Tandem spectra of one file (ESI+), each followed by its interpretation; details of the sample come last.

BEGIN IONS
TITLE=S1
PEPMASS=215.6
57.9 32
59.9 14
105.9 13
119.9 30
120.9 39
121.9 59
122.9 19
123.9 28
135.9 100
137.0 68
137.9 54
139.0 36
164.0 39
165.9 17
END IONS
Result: Likely inorganic or metal-containing ion. Confidence 0.80. RT 25.9 min.

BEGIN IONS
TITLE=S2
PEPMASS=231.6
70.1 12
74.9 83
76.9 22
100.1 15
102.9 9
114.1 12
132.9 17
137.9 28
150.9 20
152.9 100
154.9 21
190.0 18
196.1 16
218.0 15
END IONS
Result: Likely inorganic or metal-containing ion. Confidence 0.80. RT 25.9 min.

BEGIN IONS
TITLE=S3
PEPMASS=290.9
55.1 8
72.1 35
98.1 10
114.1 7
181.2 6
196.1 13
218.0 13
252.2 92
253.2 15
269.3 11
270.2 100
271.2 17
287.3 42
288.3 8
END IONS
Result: Likely inorganic or metal-containing ion. A better scan would help confirm this. Confidence 0.78. RT 25.9 min.

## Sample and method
Sample origin: Brachypodium distachyon
Instrument: TripleTOF 6600
Preparation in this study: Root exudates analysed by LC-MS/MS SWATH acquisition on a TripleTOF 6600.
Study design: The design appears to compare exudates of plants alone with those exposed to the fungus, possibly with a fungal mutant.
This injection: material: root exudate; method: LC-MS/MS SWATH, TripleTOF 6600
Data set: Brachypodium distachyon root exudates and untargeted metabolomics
